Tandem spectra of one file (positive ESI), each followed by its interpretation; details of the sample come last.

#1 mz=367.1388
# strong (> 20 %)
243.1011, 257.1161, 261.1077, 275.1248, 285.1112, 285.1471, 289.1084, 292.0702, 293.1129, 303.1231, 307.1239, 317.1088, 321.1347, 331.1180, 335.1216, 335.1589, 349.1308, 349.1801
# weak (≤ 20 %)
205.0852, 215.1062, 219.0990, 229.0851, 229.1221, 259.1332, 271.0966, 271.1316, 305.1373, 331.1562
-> Losses from the precursor: C6H10O5 to 205.0852. Formula: undetermined. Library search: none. Elutes at 4.1 min.

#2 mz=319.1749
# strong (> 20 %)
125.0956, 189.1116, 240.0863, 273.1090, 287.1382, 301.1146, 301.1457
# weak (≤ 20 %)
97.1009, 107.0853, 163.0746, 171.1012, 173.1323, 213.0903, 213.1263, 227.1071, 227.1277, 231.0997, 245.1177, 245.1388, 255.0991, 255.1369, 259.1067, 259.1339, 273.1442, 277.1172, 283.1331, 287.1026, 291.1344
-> Small ions: 171.1012 C9H15O3+, 125.0956 C8H13O+, 107.0853 C8H11+, 97.1009 C7H13+. Formula: undetermined. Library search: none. Elutes at 4.2 min.

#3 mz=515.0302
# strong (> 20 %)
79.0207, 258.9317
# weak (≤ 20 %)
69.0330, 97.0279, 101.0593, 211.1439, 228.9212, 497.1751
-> Small ions: 97.0279 C5H5O2+, 69.0330 C4H5O+. Formula: undetermined. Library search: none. Elutes at 4.1 min.

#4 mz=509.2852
# strong (> 20 %)
447.2840 [C25H39N2O5+ (CH2O3 lost)], 465.2944 [C25H41N2O6+ (CO2 lost)]
# weak (≤ 20 %)
114.0907 [C6H12NO+], 178.1220 [C11H16NO+], 196.1325 [C11H18NO2+], 214.1433, 326.2468, 344.2558, 370.2361, 388.2448, 423.2831 [C23H39N2O5+ (C3H2O3 lost)], 429.2741 [C25H37N2O4+ (CH4O4 lost)], 509.2807 [precursor]
-> Ion formula probably C26H41N2O8+. Elutes at 4.4 min.

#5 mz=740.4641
# strong (> 20 %)
89.0591 [C4H9O2+ (piece *CCOCCO)], 133.0853 [C6H13O3+ (piece *CCOCCOCCO)]
# weak (≤ 20 %)
87.0435 [C4H7O2+], 107.0695 [C4H11O3+ (piece *OCCOCCO)], 117.0896, 131.0693 [C6H11O3+], 177.1117 [C8H17O4+ (piece *CCOCCOCCOCCO)]
-> [M+NH4]+ of C32H66O17, probably HO-PEG16-OH, OCCOCCOCCOCCOCCOCCOCCOCCOCCOCCOCCOCCOCCOCCOCCOCCO. Class: Organooxygen compounds. Elutes at 4.5 min.
Candidates for C32H66O17 [M+NH4]+, with the chance of each: HO-PEG16-OH, OCCOCCOCCOCCOCCOCCOCCOCCOCCOCCOCCOCCOCCOCCOCCOCCO, p=84%; something else, p=16%

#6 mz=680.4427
# strong (> 20 %)
89.0592 [C4H9O2+], 133.0854 [C6H13O3+], 177.1114 [C8H17O4+]
# weak (≤ 20 %)
78.9904, 87.0436 [C4H7O2+], 90.0627, 96.9297, 107.0700 [C4H11O3+], 119.9907, 121.9004, 131.0703 [C6H11O3+], 134.0887, 137.8451, 185.0031, 190.8485, 192.9048, 271.7136, 423.5094, 526.8890, 644.2421
-> [M+NH4]+ of C30H62O15; a weak lead is OCCOCCOCCOCCOCCOCCOCCCCOCCOCCOCCOCCOCCOCCOCCO or something close to it. Class: Organooxygen compounds. Elutes at 4.3 min.
Candidates for C30H62O15 [M+NH4]+, with the chance of each: CCOCCOCCOCCOCCOCCOCCOCCOCCOCCOCCOCCOCCOCCOCCO, p=30%; OCCOCCOCCOCCOCCOCCOCCCCOCCOCCOCCOCCOCCOCCOCCO, p=17%; something else, p=53%

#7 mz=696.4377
# strong (> 20 %)
89.0592 [C4H9O2+ (piece *CCOCCO)], 133.0855 [C6H13O3+ (piece *CCOCCOCCO)]
# weak (≤ 20 %)
87.0437 [C4H7O2+], 107.0697 [C4H11O3+ (piece *OCCOCCO)], 131.0700 [C6H11O3+], 175.0961, 177.1117 [C8H17O4+ (piece *CCOCCOCCOCCO)]
-> [M+NH4]+ of C30H62O16, probably HO-PEG15-OH, OCCOCCOCCOCCOCCOCCOCCOCCOCCOCCOCCOCCOCCOCCOCCO. Elutes at 4.4 min.
Candidates for C30H62O16 [M+NH4]+, with the chance of each: HO-PEG15-OH, OCCOCCOCCOCCOCCOCCOCCOCCOCCOCCOCCOCCOCCOCCOCCO, p=89%; something else, p=11%

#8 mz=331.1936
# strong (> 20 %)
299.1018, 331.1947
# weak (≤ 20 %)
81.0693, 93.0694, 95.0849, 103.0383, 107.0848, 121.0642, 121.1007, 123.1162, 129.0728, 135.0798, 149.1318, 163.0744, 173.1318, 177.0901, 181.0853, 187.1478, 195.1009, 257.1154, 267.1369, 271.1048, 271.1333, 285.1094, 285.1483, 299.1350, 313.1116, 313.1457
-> Small ions: 173.1318 C13H17+, 149.1318 C11H17+, 123.1162 C9H15+, 121.1007 C9H13+, 121.0642 C8H9O+, 107.0848 C8H11+, 103.0383 C4H7O3+, 95.0849 C7H11+, 93.0694 C7H9+, 81.0693 C6H9+. Formula: undetermined. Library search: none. Elutes at 4.3 min.

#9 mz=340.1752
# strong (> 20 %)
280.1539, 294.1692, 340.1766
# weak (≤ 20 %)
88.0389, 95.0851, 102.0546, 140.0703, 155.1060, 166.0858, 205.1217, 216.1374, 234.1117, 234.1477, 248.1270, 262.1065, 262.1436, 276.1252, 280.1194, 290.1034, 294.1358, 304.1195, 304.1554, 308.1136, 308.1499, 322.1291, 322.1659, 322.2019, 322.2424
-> Losses from the precursor: CH2O2 to 294.1692, C2H4O2 to 280.1539. Small ions: 166.0858 C9H12NO2+, 155.1060 C9H15O2+, 140.0703 C7H10NO2+, 102.0546 C4H8NO2+, 95.0851 C7H11+, 88.0389 C3H6NO2+. Formula: undetermined. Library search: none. Elutes at 3.9 min.

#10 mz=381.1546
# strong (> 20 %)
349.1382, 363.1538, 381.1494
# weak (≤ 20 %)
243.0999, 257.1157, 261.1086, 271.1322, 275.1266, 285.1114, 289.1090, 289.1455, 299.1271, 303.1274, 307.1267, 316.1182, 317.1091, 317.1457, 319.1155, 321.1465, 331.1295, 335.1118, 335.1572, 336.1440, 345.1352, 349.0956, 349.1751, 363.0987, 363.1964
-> Losses from the precursor: C2H6O to 335.1118. Formula: undetermined. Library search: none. Elutes at 3.9 min.

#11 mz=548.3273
# strong (> 20 %)
89.0593 [C4H9O2+ (piece *CCOCCO)], 117.0541 [C5H9O3+], 133.0855 [C6H13O3+ (piece *CCOCCOCCO)]
# weak (≤ 20 %)
59.0494 [C3H7O+], 87.0435 [C4H7O2+], 113.0594 [C6H9O2+], 131.0703 [C6H11O3+], 156.1099, 161.0812 [C7H13O4+], 177.1122 [C8H17O4+ (piece *CCOCCOCCOCCO)], 215.1051, 456.1632, 530.1972
-> [M+NH4]+ of C23H46O13, probably COC(=O)COCCOCCOCCOCCOCCOCCOCCOCCOCCOCCO. Class: Carboxylic acids and derivatives. Elutes at 4.5 min.
Candidates for C23H46O13 [M+NH4]+, with the chance of each: COC(=O)COCCOCCOCCOCCOCCOCCOCCOCCOCCOCCO, p=71%; O=C(O)CCOCCOCCOCCOCCOCCOCCOCCOCCOCCOCCO, p=4%; something else, p=25%

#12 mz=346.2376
# strong (> 20 %)
346.2352 [precursor]
# weak (≤ 20 %)
190.1218 [C12H16NO+], 245.1768 [C16H23NO+•], 328.1286, 329.1392
-> Ion formula probably C21H32NO3+. Elutes at 4.1 min.

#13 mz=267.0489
# strong (> 20 %)
58.0648 [C3H8N+], 221.9908 [C10H9BrN+ (C2H7N lost)], 267.0487 [precursor]
-> Tentatively 5-Bromo-DMT, CN(C)CCc1c[nH]c2ccc(Br)cc12 (C12H15BrN2, [M+H]+). Elutes at 4.4 min.
Candidates for C12H15BrN2 [M+H]+, with the chance of each: 5-Bromo-DMT, CN(C)CCc1c[nH]c2ccc(Br)cc12, p=52%; 2-(6-bromo-1H-indol-3-yl)-N,N-dimethylethanamine, CN(C)CCc1c[nH]c2cc(Br)ccc12, p=10%; something else, p=38%

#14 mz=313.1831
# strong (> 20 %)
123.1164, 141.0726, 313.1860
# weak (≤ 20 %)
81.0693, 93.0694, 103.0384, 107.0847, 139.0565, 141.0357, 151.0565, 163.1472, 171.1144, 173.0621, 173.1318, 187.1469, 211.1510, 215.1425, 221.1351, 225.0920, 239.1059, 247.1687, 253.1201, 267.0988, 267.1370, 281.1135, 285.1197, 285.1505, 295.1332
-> Tentative formulas, best first: C17H29O3S+, score 0.81. Under C17H29O3S+: assigned ions: 285.1505 C15H25O3S+, 247.1687 C16H23O2+, 221.1351 C14H21S+, 215.1425 C15H19O+, 211.1510 C13H23S+, 187.1469 C14H19+, 173.1318 C13H17+, 173.0621 C8H13O2S+, 163.1472 C12H19+, 151.0565 C9H11S+, 141.0726 C8H13S+, 141.0357 C7H9OS+, 139.0565 C8H11S+, 123.1164 C9H15+, 107.0847 C8H11+, 103.0384 C4H7O3+, 93.0694 C7H9+, 81.0693 C6H9+. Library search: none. Elutes at 4.2 min.

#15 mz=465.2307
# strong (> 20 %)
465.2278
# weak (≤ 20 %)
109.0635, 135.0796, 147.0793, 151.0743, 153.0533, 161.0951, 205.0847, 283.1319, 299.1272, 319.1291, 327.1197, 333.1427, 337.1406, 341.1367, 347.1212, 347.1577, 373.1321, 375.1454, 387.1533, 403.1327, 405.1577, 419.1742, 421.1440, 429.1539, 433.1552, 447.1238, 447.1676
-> Ion formula C19H38NaO11+; adduct and structure open. This ion alone may not settle the call. Elutes at 4.1 min.

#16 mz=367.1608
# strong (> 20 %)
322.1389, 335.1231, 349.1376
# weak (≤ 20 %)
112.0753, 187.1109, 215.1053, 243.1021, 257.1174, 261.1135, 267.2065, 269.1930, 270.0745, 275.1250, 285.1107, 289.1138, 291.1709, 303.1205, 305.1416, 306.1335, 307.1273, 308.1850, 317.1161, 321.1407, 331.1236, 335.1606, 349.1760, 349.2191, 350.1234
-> Losses from the precursor: CH3NO to 322.1389. Small ions: 112.0753 C6H10NO+. Formula: undetermined. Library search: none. Elutes at 3.8 min.

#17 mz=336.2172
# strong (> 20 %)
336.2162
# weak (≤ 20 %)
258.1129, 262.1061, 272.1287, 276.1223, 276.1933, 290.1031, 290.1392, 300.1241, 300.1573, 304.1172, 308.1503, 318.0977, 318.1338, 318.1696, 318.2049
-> Likely calcium adduct ion: CaC13H34N3O4+. Elutes at 4.0 min.

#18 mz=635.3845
# strong (> 20 %)
89.0592 [C4H9O2+ (piece *CCOCCO)], 133.0854 [C6H13O3+ (piece *CCOCCOCCO)]
# weak (≤ 20 %)
87.0436 [C4H7O2+], 90.0625, 103.0385 [C4H7O3+], 107.0697 [C4H11O3+ (piece *OCCOCCO)], 131.0698 [C6H11O3+], 134.0887, 177.1117 [C8H17O4+ (piece *CCOCCOCCOCCO)]
-> [M+H]+ of C28H58O15, probably HO-PEG14-OH, OCCOCCOCCOCCOCCOCCOCCOCCOCCOCCOCCOCCOCCOCCO. Class: Organooxygen compounds. Elutes at 4.3 min.
Candidates for C28H58O15 [M+H]+, with the chance of each: HO-PEG14-OH, OCCOCCOCCOCCOCCOCCOCCOCCOCCOCCOCCOCCOCCOCCO, p=83%; something else, p=17%

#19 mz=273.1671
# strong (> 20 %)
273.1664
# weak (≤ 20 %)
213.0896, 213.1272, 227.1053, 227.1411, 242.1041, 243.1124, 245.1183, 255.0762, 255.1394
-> Ion formula C12H26NaO5+; adduct and structure open. This ion alone may not settle the call. Elutes at 4.2 min.

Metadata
Source given for the study: environmental samples
Acquired on: LTQ Orbitrap Elite
Sample: method: LC-MS/MS positive mode, LTQ Orbitrap Elite; material: seawater or river water; extract: PPL solid-phase extraction; setting: surf zone; latitude and longitude as deposited: 32.87 N, 117.26 W
Dataset: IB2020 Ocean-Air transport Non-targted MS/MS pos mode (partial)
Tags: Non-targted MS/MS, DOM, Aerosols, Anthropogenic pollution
